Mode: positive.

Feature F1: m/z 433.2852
{"MZ": [433.2824,431.3107,151.0763,216.1377,231.1477,377.2116,334.1639,417.2493,375.2071,188.1100], "rel": [100.0,29.6,20.4,15.4,13.3,12.7,12.2,11.6,10.0,8.8], "ann": ["C28H37N2O2+ precursor","","C9H11O2+","C14H18NO+","C14H19N2O+","","","C27H33N2O2+ loss of CH4","C24H27N2O2+ loss of C4H10",""]}
-> The ion is C28H37N2O2+. This scan alone may not settle the call. Confidence 0.95. Retention time: 650 s.

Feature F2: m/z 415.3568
{"MZ": [151.0754,415.3554,152.0806,413.3376,165.0909,205.1257,185.1320,191.1059,123.0821,177.0667], "rel": [100.0,22.1,17.7,12.4,10.8,9.0,6.8,5.9,5.3,4.7], "ann": ["C9H11O2+","C28H47O2+ precursor","","","C10H13O2+","","C14H17+","C12H15O2+","",""]}
-> Tentative composition C28H47O2+. Confidence 0.76. Retention time: 641 s.
Possible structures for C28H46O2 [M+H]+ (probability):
  CC(C)=CCCC(C)CCCC(C)CCCC1(C)CCc2cc(O)c(C)c(C)c2O1: 14%
  CC(=CCCC1(C)CCc2cc(O)c(C)c(C)c2O1)CCCC(C)CCCC(C)C: 13%
  CC(=CCCC(C)CCCC1(C)CCc2cc(O)c(C)c(C)c2O1)CCCC(C)C: 10%
  CC(=CCCC(C)CCCC1(C)CCc2c(C)c(O)cc(C)c2O1)CCCC(C)C: 6%
  CC(C)=CCCC(C)CCCC(C)CCCC1(C)CCc2c(C)c(O)cc(C)c2O1: 5%
  not listed: 52%

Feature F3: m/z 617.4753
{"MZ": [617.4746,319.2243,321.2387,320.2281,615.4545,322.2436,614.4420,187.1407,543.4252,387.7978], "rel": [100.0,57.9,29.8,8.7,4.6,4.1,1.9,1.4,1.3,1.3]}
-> Ion C36H66NaO6+, likely [M+Na]+ of C36H66O6; structure open. Confidence 0.75. Retention time: 640 s.

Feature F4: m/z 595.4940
{"MZ": [279.2327,297.2473,281.2490,263.2344,280.2387,243.2101,95.0828,137.1313,299.2589,165.1277], "rel": [100.0,33.9,21.1,15.9,13.7,12.2,11.8,11.5,11.4,10.4], "ann": ["C18H31O2+","","C18H33O2+","C18H31O+","","C18H27+","","C10H17+","C18H35O3+","C11H17O+"]}
-> Ion C36H67O6+, likely [M+H]+ of C36H66O6; structure open. Confidence 0.71. Retention time: 639 s.
Possible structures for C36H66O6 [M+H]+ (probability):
  CCCCCCC(O)CC1OC1CCCCCCCC(=O)OC(CC=CCCCCCCCC(=O)O)CCCCCC: 7%
  not listed: 93%

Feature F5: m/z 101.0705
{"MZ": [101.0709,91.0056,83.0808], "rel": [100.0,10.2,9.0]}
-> The ion is C4H9N2O+. Retention time: 670 s.

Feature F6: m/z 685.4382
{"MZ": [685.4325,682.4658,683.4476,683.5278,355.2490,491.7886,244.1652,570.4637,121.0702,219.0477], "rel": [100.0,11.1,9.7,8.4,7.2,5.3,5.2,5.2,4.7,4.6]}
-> Tentative composition C42H63NaO4P+. This ion alone may not settle the call. Retention time: 671 s.

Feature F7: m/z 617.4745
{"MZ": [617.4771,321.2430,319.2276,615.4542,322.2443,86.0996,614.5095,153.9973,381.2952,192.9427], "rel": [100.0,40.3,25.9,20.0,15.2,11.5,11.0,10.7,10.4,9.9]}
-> Tentative composition C36H66NaO6+. This scan alone may not settle the call. Retention time: 648 s.

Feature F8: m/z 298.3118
{"MZ": [256.2640,298.3102,257.2668,83.0864,258.2610,85.0988,283.2346,97.1018,88.0741,135.0038], "rel": [100.0,78.0,20.8,7.8,7.4,6.7,6.1,5.8,5.4,5.4], "ann": ["C16H34NO+ loss of C3H6","C19H40NO+ precursor","","C6H11+","","","","C7H13+","C4H10NO+",""]}
-> Ion C19H40NO+, likely [M+H]+ of C19H39NO; structure open. Class: Fatty Acyls. This scan alone may not settle the call. Confidence 0.92. Retention time: 647 s.
Possible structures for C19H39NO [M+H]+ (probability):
  Palmitoylisopropylamide, CCCCCCCCCCCCCCCC(=O)NC(C)C: 30%
  Hexadecanoic acid propylamide, CCCCCCCCCCCCCCCC(=O)NCCC: 3%
  not listed: 67%

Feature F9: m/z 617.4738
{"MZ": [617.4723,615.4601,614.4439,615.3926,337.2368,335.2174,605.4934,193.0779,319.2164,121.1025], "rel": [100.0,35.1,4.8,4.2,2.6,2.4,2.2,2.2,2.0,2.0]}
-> Tentative composition C36H66NaO6+. This scan alone may not settle the call. Retention time: 673 s.

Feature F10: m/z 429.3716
{"MZ": [165.0897,427.3561,429.3715,427.3874,166.0948,427.2957,205.1290,409.3387,167.1003,409.3144], "rel": [100.0,51.8,23.8,14.0,11.8,5.9,5.1,4.3,4.1,4.0], "ann": ["C10H13O2+","","C29H49O2+ precursor","","","","","","",""]}
-> Tentative composition C29H49O2+. Confidence 0.77. Retention time: 673 s.

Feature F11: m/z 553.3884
{"MZ": [409.3484,145.0481,205.1970,189.1654,205.1551,119.0862,553.3876,219.1749,377.2480,191.1531], "rel": [100.0,35.6,15.7,14.0,13.8,13.5,13.3,12.4,12.4,11.6], "ann": ["C29H45O+","C6H9O4+","C15H25+","C14H21+","","C9H11+","C35H53O5+ precursor","C15H23O+","C26H33O2+",""]}
-> Tentative composition C35H53O5+. Confidence 0.57. Retention time: 650 s.
Possible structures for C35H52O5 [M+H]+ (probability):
  Lantadene B, CC(C)=CC(=O)OC1CC(C)(C)CC2C3=CCC4C5(C)CCC(=O)C(C)(C)C5CCC4(C)C3(C)CCC12C(=O)O: 10%
  C=CCOC(=O)C1(C)CCC2(C)CCC3(C)C(=CC(=O)C4C5(C)CCC(OC(C)=O)C(C)(C)C5CCC43C)C2C1: 7%
  not listed: 83%

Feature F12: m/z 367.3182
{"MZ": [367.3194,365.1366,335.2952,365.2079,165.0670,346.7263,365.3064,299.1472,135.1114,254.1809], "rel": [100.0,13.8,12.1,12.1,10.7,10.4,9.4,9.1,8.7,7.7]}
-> Tentative composition C21H44NaO3+. This scan alone may not settle the call. Retention time: 672 s.

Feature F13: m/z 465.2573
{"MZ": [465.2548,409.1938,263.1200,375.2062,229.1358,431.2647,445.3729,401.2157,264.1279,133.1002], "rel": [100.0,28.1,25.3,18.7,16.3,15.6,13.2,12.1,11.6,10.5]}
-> Mass differences fit C4H8 to 409.1938. Retention time: 652 s.

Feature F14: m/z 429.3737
{"MZ": [165.0911,216.1363,166.0948,375.2040,427.3539,409.3476,417.2551,231.1475,188.1082,416.2546], "rel": [100.0,14.0,13.2,11.2,8.6,7.0,5.8,5.8,4.3,4.0], "ann": ["C10H13O2+","","","","","","","","",""]}
-> Tentative composition C29H49O2+. Confidence 0.81. Retention time: 664 s.

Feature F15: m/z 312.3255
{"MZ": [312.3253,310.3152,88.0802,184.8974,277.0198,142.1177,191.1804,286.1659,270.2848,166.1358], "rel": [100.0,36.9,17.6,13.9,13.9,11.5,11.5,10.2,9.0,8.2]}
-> Tentative composition C20H42NO+. This scan alone may not settle the call. Retention time: 662 s.

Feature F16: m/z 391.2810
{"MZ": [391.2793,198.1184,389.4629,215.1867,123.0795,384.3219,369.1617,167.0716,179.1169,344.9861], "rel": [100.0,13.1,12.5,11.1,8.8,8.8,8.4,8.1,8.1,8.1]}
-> Tentative composition C22H40NaO4+. This ion alone may not settle the call. Retention time: 661 s.

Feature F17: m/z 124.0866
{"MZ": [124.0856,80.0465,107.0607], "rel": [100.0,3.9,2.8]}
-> The ion is C6H10N3+. This scan alone may not settle the call. Retention time: 662 s.

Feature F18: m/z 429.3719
{"MZ": [165.0910,427.3604,166.0947,429.3714,188.1087,216.1327,375.2045,409.3867,205.1281,409.3470], "rel": [100.0,32.0,11.9,8.8,8.3,8.0,7.1,6.9,6.8,6.3], "ann": ["C10H13O2+","","","C29H49O2+ precursor","","","","","",""]}
-> Tentative composition C29H49O2+. Confidence 0.84. Retention time: 669 s.

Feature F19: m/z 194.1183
{"MZ": [194.1155,135.0452,102.0151,155.9772], "rel": [100.0,30.6,13.2,8.2], "ann": ["C11H16NO2+ precursor","C8H7O2+ loss of C3H9N","",""]}
-> Tentative composition C11H16NO2+. Confidence 0.71. Retention time: 644 s.

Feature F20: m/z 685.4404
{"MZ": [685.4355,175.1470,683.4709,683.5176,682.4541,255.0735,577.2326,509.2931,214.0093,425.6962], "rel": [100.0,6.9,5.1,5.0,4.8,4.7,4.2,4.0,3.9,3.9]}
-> Tentative composition C42H63NaO4P+. This ion alone may not settle the call. Retention time: 648 s.

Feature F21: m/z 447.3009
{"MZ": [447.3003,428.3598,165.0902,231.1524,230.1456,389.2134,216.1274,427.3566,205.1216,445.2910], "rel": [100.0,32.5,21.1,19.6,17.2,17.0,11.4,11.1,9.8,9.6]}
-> Not annotated. Retention time: 665 s.

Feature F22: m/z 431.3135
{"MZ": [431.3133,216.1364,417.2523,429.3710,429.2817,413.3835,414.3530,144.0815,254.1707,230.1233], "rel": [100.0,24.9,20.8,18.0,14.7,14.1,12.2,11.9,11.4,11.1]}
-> Tentative composition C25H44NaO4+. This ion alone may not settle the call. Much of the strong signal is not assigned to this ion. Retention time: 647 s.

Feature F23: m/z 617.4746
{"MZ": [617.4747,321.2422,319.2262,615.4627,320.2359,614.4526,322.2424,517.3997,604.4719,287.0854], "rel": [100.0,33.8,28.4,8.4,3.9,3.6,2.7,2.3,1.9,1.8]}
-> Tentative composition C36H66NaO6+. This scan alone may not settle the call. Confidence 0.79. Retention time: 642 s.

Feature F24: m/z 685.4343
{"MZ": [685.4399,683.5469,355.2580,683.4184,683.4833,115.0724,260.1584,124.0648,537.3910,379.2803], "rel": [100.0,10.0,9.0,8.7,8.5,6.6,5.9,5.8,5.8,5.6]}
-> The ion is C42H63NaO4P+. This ion alone may not settle the call. Retention time: 672 s.

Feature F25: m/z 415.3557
{"MZ": [151.0744,191.1059,415.3525,177.0907,81.0700,192.1106,338.0202,189.0938,413.2863,205.1025], "rel": [100.0,56.8,44.4,19.6,17.9,16.1,13.5,13.3,12.1,11.8], "ann": ["C9H11O2+","C12H15O2+","C28H47O2+ precursor","C11H13O2+","C6H9+","","","","",""]}
-> Tentative composition C28H47O2+. Confidence 0.60. Retention time: 643 s.
Possible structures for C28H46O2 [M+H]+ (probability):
  CC(=CCCC1(C)CCc2cc(O)c(C)c(C)c2O1)CCCC(C)CCCC(C)C: 14%
  CC(C)=CCCC(C)CCCC(C)CCCC1(C)CCc2cc(O)c(C)c(C)c2O1: 9%
  CC(=CCCC1(C)CCc2c(C)c(O)cc(C)c2O1)CCCC(C)CCCC(C)C: 8%
  dehydro-gamma-tocopherol, Cc1c(O)cc2c(c1C)OC(C)(CCCC(C)CCCC(C)CCCC(C)C)C=C2: 7%
  CC(=CCCC(C)CCCC1(C)CCc2cc(O)c(C)c(C)c2O1)CCCC(C)C: 6%
  not listed: 56%

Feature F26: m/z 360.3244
{"MZ": [360.3270,105.0706,122.0977,83.0868,173.0996,181.1317,320.2822,302.1470,159.1153,258.9994], "rel": [100.0,26.2,19.9,13.0,6.7,5.7,5.7,5.6,5.2,5.0], "ann": ["C24H42NO+ precursor","C8H9+","C8H12N+","C6H11+","","","","","C12H15+",""]}
-> [M+H]+ of C24H41NO; a weak lead is C16 0 N-Acyl 2-phenylethylamine, CCCCCCCCCCCCCCCC(=O)NCCc1ccccc1 or something close to it. Confidence 0.53. Retention time: 664 s.
Possible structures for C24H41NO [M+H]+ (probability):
  C16 0 N-Acyl 2-phenylethylamine, CCCCCCCCCCCCCCCC(=O)NCCc1ccccc1: 18%
  not listed: 82%

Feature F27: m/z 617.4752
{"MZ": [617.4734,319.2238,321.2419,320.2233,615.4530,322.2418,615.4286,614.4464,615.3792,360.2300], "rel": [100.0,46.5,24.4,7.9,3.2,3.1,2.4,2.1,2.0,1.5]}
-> Ion C36H66NaO6+, likely [M+Na]+ of C36H66O6; structure open. Confidence 0.74. Retention time: 641 s.

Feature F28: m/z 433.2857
{"MZ": [433.2838,151.0766,216.1391,431.3065,375.2047,203.1214,231.1475,417.2498,202.1225,387.2176], "rel": [100.0,14.2,13.9,12.9,10.3,8.9,8.8,7.1,6.2,4.7], "ann": ["C28H37N2O2+ precursor","C9H11O2+","C14H18NO+","","C24H27N2O2+ loss of C4H10","","C14H19N2O+","C27H33N2O2+ loss of CH4","C13H16NO+",""]}
-> [M+H]+ of C28H36N2O2, probably CCOc1ccc2c(c1)C(C)=CC(C)(C)N2c1cc(OCC)cc2c1NC(C)(C)C=C2C. This scan alone may not settle the call. Confidence 0.75. Retention time: 651 s.
Possible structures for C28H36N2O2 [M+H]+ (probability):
  CCOc1ccc2c(c1)C(C)=CC(C)(C)N2c1cc(OCC)cc2c1NC(C)(C)C=C2C: 75%
  not listed: 25%

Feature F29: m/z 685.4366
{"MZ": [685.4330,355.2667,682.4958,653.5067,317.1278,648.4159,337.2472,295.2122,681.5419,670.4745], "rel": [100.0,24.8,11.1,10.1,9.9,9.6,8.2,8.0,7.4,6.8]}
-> Tentative composition C42H63NaO4P+. This ion alone may not settle the call. Retention time: 658 s.

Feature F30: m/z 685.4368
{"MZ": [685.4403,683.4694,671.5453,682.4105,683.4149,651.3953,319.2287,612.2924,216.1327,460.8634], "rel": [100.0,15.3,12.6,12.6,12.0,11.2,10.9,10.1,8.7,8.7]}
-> Tentative composition C42H63NaO4P+. This ion alone may not settle the call. Retention time: 649 s.

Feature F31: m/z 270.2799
{"MZ": [270.2789,84.0820,136.1117,85.1006,191.9965], "rel": [100.0,15.6,12.3,9.3,7.6], "ann": ["C17H36NO+ precursor","C5H10N+","","C6H13+",""]}
-> Ion C17H36NO+, likely [M+H]+ of C17H35NO; structure open. Confidence 0.74. Retention time: 669 s.

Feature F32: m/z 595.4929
{"MZ": [279.2304,297.2440,281.2496,280.2298,593.4713,81.0692,123.1179,261.2236,161.1337,109.1004], "rel": [100.0,29.3,25.5,18.4,18.0,16.7,15.5,13.4,11.2,10.6], "ann": ["C18H31O2+","C18H33O3+","C18H33O2+","","","C6H9+","C9H15+","C18H29O+","C12H17+","C8H13+"]}
-> Ion C36H67O6+, likely [M+H]+ of C36H66O6; structure open. Confidence 0.72. Retention time: 640 s.
Possible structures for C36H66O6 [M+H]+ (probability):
  CCCCCCC(O)CC1OC1CCCCCCCC(=O)OC(CC=CCCCCCCCC(=O)O)CCCCCC: 7%
  not listed: 93%

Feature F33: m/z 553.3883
{"MZ": [409.3453,299.2388,145.0495,203.1789,217.1959,410.3402,177.1637,528.0035,411.3530,536.9959], "rel": [100.0,55.4,43.6,37.3,25.8,21.9,19.5,18.5,16.4,16.0], "ann": ["C29H45O+","C21H31O+","C6H9O4+","C15H23+","C16H25+","","C13H21+","","",""]}
-> Tentative composition C35H53O5+. This scan alone may not settle the call. Confidence 0.86. Retention time: 651 s.

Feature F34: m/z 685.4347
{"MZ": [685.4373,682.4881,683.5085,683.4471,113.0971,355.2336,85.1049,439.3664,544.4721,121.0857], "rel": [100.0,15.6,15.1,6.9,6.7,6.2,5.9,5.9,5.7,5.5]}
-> The ion is C42H63NaO4P+. This ion alone may not settle the call. Retention time: 667 s.

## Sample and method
Source: Mus musculus
Acquired on: maXis
Preparation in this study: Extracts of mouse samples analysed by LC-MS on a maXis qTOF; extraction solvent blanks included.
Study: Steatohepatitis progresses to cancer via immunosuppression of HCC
